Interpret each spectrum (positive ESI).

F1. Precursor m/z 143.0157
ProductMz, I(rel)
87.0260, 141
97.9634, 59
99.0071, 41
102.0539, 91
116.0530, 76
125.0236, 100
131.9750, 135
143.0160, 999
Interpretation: Tentative composition C6H7O2S+. Observed at 1.1 min.

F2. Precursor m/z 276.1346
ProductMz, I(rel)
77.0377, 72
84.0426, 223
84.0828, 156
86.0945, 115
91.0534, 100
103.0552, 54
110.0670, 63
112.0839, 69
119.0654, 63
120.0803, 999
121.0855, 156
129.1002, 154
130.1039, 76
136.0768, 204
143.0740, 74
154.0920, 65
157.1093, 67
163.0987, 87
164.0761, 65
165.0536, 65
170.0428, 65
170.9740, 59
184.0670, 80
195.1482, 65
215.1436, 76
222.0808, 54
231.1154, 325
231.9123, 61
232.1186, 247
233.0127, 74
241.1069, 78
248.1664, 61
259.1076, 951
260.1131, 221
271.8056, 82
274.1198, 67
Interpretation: Ion C14H18N3O3+, likely [M+H]+ of C14H17N3O3; structure open. This scan alone may not settle the call. Observed at 1.2 min.
Peak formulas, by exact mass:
77.0377 C6H5+
91.0534 C7H7+
120.0803 C8H10N+
165.0536 C9H9O3+
232.1186 C13H16N2O2+•
259.1076 C14H15N2O3+ (loss of NH3)

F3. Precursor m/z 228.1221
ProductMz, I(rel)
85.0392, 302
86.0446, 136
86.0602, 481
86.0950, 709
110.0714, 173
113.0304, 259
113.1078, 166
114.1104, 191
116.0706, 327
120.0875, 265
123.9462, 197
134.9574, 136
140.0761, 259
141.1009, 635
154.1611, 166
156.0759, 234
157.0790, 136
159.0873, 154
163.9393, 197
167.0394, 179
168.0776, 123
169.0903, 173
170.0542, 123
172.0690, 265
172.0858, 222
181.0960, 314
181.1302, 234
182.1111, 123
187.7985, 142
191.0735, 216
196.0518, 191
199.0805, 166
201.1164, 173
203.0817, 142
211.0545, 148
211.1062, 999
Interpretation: Tentative composition C11H18NO4+. This scan alone may not settle the call. Some main peaks are unassigned, so the spectrum may be mixed. Observed at 1.2 min.

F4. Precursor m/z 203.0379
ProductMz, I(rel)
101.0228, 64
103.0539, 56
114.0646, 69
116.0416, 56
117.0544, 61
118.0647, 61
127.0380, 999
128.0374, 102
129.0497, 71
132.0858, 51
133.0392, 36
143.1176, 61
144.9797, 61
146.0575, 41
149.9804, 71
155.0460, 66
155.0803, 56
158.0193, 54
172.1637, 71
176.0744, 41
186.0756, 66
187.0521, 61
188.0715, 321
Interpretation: Small ions: 117.0544 C5H9O3+, 101.0228 C4H5O3+. Observed at 1.2 min.

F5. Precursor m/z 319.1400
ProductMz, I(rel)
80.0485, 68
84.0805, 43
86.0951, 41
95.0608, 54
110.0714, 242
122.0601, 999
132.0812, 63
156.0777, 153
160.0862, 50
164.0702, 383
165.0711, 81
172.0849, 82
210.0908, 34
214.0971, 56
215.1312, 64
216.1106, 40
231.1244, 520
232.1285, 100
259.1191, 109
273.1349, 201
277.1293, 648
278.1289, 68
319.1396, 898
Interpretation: Ion C15H19N4O4+, likely [M+H]+ of C15H18N4O4; structure open. Class: Carboxylic acids and derivatives. Observed at 1.2 min.
Peak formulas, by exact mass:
80.0485 C5H6N+
84.0805 C5H10N+
86.0951 C5H12N+
95.0608 C5H7N2+
110.0714 C5H8N3+
122.0601 C7H8NO+
132.0812 C9H10N+
160.0862 C9H10N3+
164.0702 C9H10NO2+
214.0971 C12H12N3O+
231.1244 C12H15N4O+ (loss of C3H4O3)
259.1191 C13H15N4O2+ (loss of C2H4O2)
273.1349 C14H17N4O2+ (loss of CH2O2)
277.1293 C13H17N4O3+ (loss of C2H2O)
319.1396 C15H19N4O4+ (precursor)
Chance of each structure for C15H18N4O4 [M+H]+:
CC(=O)c1cccn1CCC(=O)NC(Cc1cnc[nH]1)C(=O)O (in silico): 17%
not listed: 83%

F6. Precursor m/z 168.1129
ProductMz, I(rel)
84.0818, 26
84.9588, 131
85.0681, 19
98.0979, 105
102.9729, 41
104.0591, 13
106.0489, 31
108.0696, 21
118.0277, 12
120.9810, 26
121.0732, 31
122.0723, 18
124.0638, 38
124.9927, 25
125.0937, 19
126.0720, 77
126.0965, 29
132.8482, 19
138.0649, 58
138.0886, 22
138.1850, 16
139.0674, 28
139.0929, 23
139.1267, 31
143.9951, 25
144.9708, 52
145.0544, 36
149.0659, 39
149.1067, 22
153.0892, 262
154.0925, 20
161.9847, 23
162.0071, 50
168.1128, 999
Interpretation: Composition C8H14N3O+; not identified further. This scan alone may not settle the call. Observed at 1.2 min.

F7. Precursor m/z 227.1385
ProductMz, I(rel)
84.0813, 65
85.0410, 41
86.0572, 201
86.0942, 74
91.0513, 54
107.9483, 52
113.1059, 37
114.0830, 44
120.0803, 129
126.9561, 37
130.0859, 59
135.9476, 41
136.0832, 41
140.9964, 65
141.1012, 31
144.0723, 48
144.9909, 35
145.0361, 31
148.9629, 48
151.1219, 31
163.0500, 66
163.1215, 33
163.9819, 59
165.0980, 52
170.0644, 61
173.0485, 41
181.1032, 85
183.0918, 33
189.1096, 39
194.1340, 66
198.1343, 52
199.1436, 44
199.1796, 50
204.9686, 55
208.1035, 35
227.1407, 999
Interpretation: Precursor loses CO to 199.1436, CH2O2 + H2O to 163.1215. Small ions: 120.0803 C8H10N+, 113.1059 C6H13N2+, 84.0813 C5H10N+. Possible markers: 120.0803 (phenylalanine immonium), 84.0813 (lysine or pipecolate immonium). Observed at 1.2 min.

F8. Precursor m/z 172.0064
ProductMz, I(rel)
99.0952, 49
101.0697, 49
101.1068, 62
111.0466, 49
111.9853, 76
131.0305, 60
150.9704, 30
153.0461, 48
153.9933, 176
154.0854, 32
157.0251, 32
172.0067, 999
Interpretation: Composition C6H6NO3S+; not identified further. This scan alone may not settle the call. Observed at 1.3 min.

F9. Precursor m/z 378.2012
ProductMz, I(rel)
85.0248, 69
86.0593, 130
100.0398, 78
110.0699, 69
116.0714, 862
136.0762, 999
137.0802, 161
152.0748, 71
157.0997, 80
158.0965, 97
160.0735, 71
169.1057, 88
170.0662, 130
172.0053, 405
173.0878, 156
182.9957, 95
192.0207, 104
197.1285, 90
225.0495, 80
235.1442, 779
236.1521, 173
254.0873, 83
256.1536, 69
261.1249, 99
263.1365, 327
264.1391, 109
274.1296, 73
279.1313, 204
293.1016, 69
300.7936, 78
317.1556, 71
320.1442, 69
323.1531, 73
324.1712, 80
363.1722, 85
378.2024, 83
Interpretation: Tentative composition C19H28N3O5+. Observed at 1.3 min.
Peak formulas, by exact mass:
86.0593 C4H8NO+
100.0398 C4H6NO2+
110.0699 C5H8N3+
116.0714 C5H10NO2+
136.0762 C8H10NO+
157.0997 C12H13+
158.0965 C11H12N+
197.1285 C10H17N2O2+
225.0495 C9H9N2O5+
235.1442 C13H19N2O2+
236.1521 C13H20N2O2+•
256.1536 C13H22NO4+
263.1365 C14H19N2O3+
279.1313 C14H19N2O4+ (loss of C5H9NO)
324.1712 C19H22N3O2+ (loss of 3 H2O)
378.2024 C19H28N3O5+ (precursor)
Chance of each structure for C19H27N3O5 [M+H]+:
Val-Tyr-Pro, CC(C)C(N)C(=O)NC(Cc1ccc(O)cc1)C(=O)N1CCCC1C(=O)O: 37%
Tyr-Val-Pro, CC(C)C(NC(=O)C(N)Cc1ccc(O)cc1)C(=O)N1CCCC1C(=O)O: 6%
not listed: 57%

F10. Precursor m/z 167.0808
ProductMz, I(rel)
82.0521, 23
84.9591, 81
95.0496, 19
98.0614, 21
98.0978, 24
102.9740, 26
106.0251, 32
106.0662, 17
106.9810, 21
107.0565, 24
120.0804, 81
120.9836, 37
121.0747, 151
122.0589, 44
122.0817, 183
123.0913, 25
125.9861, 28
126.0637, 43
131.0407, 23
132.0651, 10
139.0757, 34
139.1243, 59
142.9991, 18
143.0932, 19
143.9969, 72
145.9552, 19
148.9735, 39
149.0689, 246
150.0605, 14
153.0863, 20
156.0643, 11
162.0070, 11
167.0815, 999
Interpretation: Composition C8H11N2O2+; not identified further. This scan alone may not settle the call. Observed at 1.4 min.

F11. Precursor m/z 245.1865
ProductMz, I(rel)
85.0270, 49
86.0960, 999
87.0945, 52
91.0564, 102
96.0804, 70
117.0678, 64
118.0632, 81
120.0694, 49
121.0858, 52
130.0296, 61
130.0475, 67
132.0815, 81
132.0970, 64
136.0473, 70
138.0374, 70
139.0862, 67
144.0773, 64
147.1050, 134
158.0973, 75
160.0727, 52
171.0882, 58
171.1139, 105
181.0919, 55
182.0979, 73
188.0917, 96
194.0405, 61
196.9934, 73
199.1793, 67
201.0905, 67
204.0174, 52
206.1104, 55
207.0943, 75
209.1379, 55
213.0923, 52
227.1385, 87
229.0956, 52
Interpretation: Ion C12H25N2O3+, likely [M+H]+ of C12H24N2O3; structure open. Observed at 1.4 min.
Peak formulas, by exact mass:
85.0270 C4H5O2+
86.0960 C5H12N+
96.0804 C6H10N+
121.0858 C5H13O3+
132.0815 C9H10N+
147.1050 C10H13N+•
199.1793 C11H23N2O+ (loss of CH2O2)

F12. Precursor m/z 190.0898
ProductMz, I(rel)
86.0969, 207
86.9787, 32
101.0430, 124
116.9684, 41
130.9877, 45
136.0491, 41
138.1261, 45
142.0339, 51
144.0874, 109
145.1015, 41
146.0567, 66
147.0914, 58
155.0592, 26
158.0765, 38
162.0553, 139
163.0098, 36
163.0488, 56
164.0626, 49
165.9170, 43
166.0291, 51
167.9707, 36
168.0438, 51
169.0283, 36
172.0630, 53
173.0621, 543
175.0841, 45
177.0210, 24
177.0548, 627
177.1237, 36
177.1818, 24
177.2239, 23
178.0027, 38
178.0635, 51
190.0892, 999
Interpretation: Ion C8H16NO2S+, likely [M+H]+ of C8H15NO2S; structure open. Observed at 1.4 min.

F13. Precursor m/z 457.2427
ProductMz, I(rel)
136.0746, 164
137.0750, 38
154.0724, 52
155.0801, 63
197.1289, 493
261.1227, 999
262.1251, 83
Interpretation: Tentatively Mabetailiamide, CC(C)C1NC(=O)C2CCCN2C(=O)C(Cc2ccc(O)cc2)NC(=O)C2CCCN2C1=O or a related isomer (C24H32N4O5, [M+H]+). Observed at 1.5 min.
Peak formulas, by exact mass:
136.0746 C8H10NO+
155.0801 C7H11N2O2+
197.1289 C10H17N2O2+
261.1227 C14H17N2O3+
Chance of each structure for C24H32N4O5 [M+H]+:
Mabetailiamide, CC(C)C1NC(=O)C2CCCN2C(=O)C(Cc2ccc(O)cc2)NC(=O)C2CCCN2C1=O: 58%
not listed: 42%

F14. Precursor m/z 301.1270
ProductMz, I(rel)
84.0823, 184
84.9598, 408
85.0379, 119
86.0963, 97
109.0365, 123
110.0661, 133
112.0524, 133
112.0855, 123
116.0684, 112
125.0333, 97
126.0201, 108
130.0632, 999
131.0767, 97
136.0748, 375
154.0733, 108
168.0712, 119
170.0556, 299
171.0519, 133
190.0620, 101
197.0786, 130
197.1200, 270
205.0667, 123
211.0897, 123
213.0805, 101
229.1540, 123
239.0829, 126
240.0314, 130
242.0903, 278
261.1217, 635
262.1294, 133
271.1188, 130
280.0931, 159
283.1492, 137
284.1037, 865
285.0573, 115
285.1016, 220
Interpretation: Tentative composition C15H17N4O3+. This scan alone may not settle the call. Observed at 1.5 min.
Peak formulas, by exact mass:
86.0963 C5H12N+
112.0855 C5H10N3+
125.0333 C5H5N2O2+
136.0748 C8H10NO+
154.0733 C7H10N2O2+•
170.0556 C6H8N3O3+
171.0519 C5H7N4O3+
197.0786 C8H11N3O3+•
197.1200 C14H15N+•
242.0903 C13H12N3O2+ (loss of C2H5NO)
261.1217 C14H17N2O3+ (loss of CN2)
271.1188 C14H15N4O2+ (loss of CH2O)
284.1037 C15H14N3O3+ (loss of NH3)

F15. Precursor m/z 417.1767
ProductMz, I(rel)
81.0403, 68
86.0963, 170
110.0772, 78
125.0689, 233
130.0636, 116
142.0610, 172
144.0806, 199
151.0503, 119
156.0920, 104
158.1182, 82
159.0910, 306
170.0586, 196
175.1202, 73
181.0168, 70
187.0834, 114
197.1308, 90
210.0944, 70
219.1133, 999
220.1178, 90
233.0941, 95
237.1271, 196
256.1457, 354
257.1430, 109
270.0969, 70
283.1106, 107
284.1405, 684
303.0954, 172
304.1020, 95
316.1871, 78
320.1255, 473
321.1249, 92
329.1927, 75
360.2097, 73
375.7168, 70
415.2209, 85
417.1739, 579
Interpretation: Tentatively O=C(O)CC(NC(=O)C(Cc1c[nH]c2ccccc12)NC(=O)C1CCCN1)C(=O)O or a related isomer (C20H24N4O6, [M+H]+). Observed at 1.5 min.
Peak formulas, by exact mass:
86.0963 C5H12N+
130.0636 C9H8N+
142.0610 C5H8N3O2+
144.0806 C10H10N+
151.0503 C7H7N2O2+
156.0920 C12H12+•
158.1182 C8H16NO2+
159.0910 C10H11N2+
170.0586 C11H8NO+
197.1308 C15H17+
219.1133 C12H15N2O2+
237.1271 C17H17O+
256.1457 C17H20O2+•
270.0969 C12H16NO6+
283.1106 C19H13N3+•
303.0954 C15H15N2O5+
321.1249 C19H17N2O3+ (loss of CH8N2O3)
417.1739 C20H25N4O6+ (precursor)
Chance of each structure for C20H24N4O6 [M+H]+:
O=C(O)CC(NC(=O)C(Cc1c[nH]c2ccccc12)NC(=O)C1CCCN1)C(=O)O: 56%
not listed: 44%

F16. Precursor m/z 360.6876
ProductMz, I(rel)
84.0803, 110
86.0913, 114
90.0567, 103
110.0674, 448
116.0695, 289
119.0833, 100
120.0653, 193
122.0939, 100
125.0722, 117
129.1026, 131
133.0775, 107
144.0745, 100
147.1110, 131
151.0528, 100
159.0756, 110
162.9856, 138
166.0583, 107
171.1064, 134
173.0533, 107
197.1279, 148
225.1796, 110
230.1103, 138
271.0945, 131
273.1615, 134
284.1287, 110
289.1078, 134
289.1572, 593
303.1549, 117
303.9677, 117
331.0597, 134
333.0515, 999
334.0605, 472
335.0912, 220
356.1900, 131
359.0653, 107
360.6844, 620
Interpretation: Small ions: 159.0756 C6H11N2O3+, 129.1026 C6H13N2O+, 120.0653 C4H10NO3+, 116.0695 C5H10NO2+, 84.0803 C5H10N+. Observed at 1.5 min.

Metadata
Study organism: Homo sapiens
MS platform: maXis
Method: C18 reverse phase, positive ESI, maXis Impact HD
Setting: anaerobic
Strain: Propionibacterium acnes HL001PA1
Extract: SPE, 100% methanol elution
Material: culture supernatant
Medium: reinforced clostridial medium
Project: HMP cultures full set
